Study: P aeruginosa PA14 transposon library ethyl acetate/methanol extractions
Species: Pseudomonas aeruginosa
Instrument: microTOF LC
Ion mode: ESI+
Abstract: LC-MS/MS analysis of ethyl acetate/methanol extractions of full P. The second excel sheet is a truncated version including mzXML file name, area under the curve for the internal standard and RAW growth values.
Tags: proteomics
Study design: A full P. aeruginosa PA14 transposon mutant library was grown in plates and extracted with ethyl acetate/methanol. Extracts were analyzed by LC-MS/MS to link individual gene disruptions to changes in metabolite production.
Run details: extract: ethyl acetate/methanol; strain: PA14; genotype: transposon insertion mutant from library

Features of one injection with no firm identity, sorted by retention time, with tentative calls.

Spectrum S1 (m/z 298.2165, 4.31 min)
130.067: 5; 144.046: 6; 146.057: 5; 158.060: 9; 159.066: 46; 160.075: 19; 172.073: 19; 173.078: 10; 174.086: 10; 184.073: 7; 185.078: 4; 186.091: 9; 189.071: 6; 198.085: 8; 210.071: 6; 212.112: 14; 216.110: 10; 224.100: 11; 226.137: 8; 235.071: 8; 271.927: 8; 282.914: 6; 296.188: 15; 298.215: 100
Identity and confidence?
Ion C20H28NO+, likely [M+H]+ of C20H27NO; structure open.

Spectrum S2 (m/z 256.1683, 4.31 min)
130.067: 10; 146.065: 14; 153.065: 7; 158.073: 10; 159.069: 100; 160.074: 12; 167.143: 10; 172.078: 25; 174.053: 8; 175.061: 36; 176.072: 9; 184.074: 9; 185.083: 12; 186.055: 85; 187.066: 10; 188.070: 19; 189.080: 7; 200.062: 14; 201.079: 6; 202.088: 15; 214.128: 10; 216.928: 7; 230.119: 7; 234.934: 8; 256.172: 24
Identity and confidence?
Ion formula C17H22NO+; adduct and structure open. May be an in-source fragment. Much of the strong signal is not assigned to this ion.

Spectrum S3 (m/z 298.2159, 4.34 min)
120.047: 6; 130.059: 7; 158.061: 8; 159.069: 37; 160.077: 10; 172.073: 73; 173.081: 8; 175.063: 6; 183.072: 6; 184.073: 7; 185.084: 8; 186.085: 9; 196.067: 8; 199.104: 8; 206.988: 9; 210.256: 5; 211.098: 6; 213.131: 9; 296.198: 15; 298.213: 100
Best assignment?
Ion formula probably C20H28NO+. A better scan would help confirm this.

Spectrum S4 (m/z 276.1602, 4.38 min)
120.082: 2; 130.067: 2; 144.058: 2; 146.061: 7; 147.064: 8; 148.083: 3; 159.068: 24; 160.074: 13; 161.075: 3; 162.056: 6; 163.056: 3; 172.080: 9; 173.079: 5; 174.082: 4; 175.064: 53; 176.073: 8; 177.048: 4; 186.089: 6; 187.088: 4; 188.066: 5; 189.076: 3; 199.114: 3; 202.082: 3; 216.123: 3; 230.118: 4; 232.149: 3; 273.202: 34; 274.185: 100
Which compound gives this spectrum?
Ion formula C16H22NO3+; adduct and structure open. A better scan would help confirm this. Much of the strong signal is not assigned to this ion.

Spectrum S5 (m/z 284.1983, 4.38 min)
130.066: 10 = C9H8N+; 146.058: 28; 156.080: 7 = C11H10N+; 158.059: 31 = C10H8NO+; 159.069: 81; 160.074: 19; 162.054: 31; 171.072: 16; 172.076: 27 = C11H10NO+; 174.068: 6; 175.062: 27; 176.070: 10; 183.069: 27; 184.078: 93 = C12H10NO+; 185.082: 19; 186.079: 24; 187.097: 8; 188.077: 7; 196.079: 9; 198.092: 100 = C13H12NO+ (loss of C6H14); 199.096: 19; 202.090: 15; 210.092: 9; 212.105: 26 = C14H14NO+ (loss of C5H12); 226.127: 7; 240.141: 13 = C16H18NO+ (loss of C3H8); 254.159: 8; 284.201: 47 = C19H26NO+ (precursor)
Best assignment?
Ion C19H26NO+, likely [M+H]+ of C19H25NO; structure open.

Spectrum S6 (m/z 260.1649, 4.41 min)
128.054: 1; 130.064: 2; 146.058: 9 = C9H8NO+; 147.066: 8; 174.056: 2; 175.063: 55; 176.065: 6; 186.053: 16; 188.072: 9 = C11H10NO2+ (loss of C5H12); 189.075: 3; 201.075: 1; 202.092: 2; 258.152: 9; 260.165: 100 = C16H22NO2+ (precursor)
What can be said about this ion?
Ion C16H22NO2+, likely [M+H]+ of C16H21NO2; structure open.
Ranked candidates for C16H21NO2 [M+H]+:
- 2-heptyl-3-hydroxy-4(1H)-Quinolone, CCCCCCCc1nc2ccccc2c(O)c1O, p=39%
- none of these, p=61%

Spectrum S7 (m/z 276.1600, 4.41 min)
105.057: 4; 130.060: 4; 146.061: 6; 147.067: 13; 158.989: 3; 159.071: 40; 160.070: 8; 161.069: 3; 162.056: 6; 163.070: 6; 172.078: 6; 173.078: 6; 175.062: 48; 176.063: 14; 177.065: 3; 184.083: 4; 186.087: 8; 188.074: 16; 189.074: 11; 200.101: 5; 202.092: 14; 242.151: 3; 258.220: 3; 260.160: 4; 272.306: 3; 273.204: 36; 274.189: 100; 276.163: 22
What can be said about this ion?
Ion C16H22NO3+, likely [M+H]+ of C16H21NO3; structure open. Much of the strong signal is not assigned to this ion.

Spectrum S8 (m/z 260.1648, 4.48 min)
103.048: 1; 130.060: 1; 144.077: 1; 146.059: 15 = C9H8NO+; 147.069: 6; 148.992: 1; 162.054: 3 = C9H8NO2+ (loss of C7H14); 163.048: 1; 166.838: 2; 174.049: 1; 175.061: 45; 176.068: 9; 177.085: 1; 180.083: 1; 186.058: 13; 187.056: 5; 188.069: 9 = C11H10NO2+ (loss of C5H12); 189.079: 3; 190.086: 2 = C11H12NO2+ (loss of C5H10); 199.060: 1; 200.068: 2; 201.079: 1; 202.075: 2; 230.114: 1; 234.915: 1; 254.956: 1; 258.152: 8; 260.165: 100 = C16H22NO2+ (precursor)
Annotation?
Ion C16H22NO2+, likely [M+H]+ of C16H21NO2; structure open.
Ranked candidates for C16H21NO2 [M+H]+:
- 2-heptyl-3-hydroxy-4(1H)-Quinolone, CCCCCCCc1nc2ccccc2c(O)c1O, p=38%
- none of these, p=62%
